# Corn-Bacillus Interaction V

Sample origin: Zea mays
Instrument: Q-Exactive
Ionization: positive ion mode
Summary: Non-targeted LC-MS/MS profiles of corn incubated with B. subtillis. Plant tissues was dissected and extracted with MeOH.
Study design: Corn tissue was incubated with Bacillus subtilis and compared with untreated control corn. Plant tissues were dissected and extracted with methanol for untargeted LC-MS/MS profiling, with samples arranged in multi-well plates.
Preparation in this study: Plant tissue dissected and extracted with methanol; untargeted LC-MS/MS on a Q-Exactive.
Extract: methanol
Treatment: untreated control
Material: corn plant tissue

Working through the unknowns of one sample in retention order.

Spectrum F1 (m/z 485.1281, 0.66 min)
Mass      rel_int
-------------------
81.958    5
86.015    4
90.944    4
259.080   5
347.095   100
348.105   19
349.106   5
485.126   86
Likely formula C19H26O13 ([M+Na]+, ion C19H26NaO13+). This ion alone may not settle the call. Confidence 0.80.
Peak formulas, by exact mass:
347.095 C12H20NaO10+
348.105 C14H20O10+•
485.126 precursor

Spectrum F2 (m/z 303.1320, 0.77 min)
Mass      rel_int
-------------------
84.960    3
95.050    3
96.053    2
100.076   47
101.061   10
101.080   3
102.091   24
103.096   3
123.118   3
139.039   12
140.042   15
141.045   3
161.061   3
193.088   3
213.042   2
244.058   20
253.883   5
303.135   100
Losses from the precursor: C3H9N to 244.058. Small ions: 102.091 C5H12NO+, 100.076 C5H10NO+, 95.050 C6H7O+. No formula scored well. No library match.

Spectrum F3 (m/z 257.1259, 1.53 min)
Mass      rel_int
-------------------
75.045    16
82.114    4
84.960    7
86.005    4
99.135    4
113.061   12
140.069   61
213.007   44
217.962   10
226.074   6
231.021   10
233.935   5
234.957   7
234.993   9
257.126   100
Ion formula C13H18N2NaO2+; adduct and structure open. This ion alone may not settle the call.

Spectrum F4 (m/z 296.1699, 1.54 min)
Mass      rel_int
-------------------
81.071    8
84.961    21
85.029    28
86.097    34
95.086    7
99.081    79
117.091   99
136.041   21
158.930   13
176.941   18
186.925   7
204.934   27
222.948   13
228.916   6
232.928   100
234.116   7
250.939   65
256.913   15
Ion formula probably C12H26NO7+. Some main peaks are unassigned, so the spectrum may be mixed.

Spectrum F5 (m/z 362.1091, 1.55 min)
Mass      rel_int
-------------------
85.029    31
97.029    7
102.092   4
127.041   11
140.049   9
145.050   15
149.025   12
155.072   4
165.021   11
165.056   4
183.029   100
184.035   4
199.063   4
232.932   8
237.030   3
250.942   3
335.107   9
Likely formula C14H16O10 ([M+NH4]+, ion C14H20NO10+). Confidence 0.74.
Peak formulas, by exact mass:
85.029 C4H5O2+
97.029 C5H5O2+
145.050 C6H9O4+
183.029 C8H7O5+
Candidates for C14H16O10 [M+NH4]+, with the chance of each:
O=C(O)c1cc(OC2OC(CO)C(O)C(O)C2O)cc(C(=O)O)c1, p=0.30
none of these, p=0.70

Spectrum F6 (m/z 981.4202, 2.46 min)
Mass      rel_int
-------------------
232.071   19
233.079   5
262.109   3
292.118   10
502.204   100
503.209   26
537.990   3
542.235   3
Likely formula C24H33NO9 ([2M+Na]+, ion C48H66N2NaO18+). This ion alone may not settle the call. Confidence 0.73.
Peak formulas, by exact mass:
232.071 C11H13NaO4+•
233.079 C11H14NaO4+
292.118 C15H18NO5+
502.204 C24H33NNaO9+

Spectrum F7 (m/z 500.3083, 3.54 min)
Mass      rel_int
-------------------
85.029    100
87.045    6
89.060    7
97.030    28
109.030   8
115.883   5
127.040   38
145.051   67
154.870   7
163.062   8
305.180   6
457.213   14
Ion formula C22H46NO11+; adduct and structure open. A better scan would help confirm this. Confidence 0.90.
Peak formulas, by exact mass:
85.029 C4H5O2+
87.045 C4H7O2+
89.060 C4H9O2+

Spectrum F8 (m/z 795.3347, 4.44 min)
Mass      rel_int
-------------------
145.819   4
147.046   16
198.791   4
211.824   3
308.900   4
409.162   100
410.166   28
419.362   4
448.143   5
Ion formula probably C44H52NaO12+. A better scan would help confirm this. Confidence 0.89.
Peak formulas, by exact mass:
409.162 C22H26NaO6+

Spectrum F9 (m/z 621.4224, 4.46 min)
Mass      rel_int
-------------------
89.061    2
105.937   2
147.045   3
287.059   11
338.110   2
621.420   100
Ion formula probably C30H62NaO11+. This ion alone may not settle the call.

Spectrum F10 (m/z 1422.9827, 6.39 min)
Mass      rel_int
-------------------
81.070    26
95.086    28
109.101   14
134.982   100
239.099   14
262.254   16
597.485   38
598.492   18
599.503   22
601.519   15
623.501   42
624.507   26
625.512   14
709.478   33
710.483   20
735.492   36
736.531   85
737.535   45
Small ions: 109.101 C8H13+, 95.086 C7H11+, 81.070 C6H9+. No formula scored well. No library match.

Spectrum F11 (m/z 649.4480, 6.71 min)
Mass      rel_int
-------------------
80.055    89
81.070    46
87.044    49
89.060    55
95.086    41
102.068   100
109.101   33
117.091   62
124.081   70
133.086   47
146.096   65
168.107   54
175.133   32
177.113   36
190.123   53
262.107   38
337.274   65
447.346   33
Small ions: 146.096 C10H12N+, 133.086 C6H13O3+, 117.091 C6H13O2+, 109.101 C8H13+, 95.086 C7H11+, 89.060 C4H9O2+, 87.044 C4H7O2+, 81.070 C6H9+. Often a marker: 133.086 (polyethylene glycol unit), 89.060 (polyethylene glycol unit); isomers are possible. No formula scored well. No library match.

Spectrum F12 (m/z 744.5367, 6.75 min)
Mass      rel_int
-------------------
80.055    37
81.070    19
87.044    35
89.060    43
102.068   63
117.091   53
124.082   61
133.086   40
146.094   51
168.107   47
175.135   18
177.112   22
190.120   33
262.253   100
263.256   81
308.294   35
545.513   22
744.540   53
Small ions: 133.086 C6H13O3+, 117.091 C6H13O2+, 89.060 C4H9O2+, 87.044 C4H7O2+, 81.070 C6H9+. Often a marker: 133.086 (polyethylene glycol unit), 89.060 (polyethylene glycol unit); isomers are possible. No formula scored well. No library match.
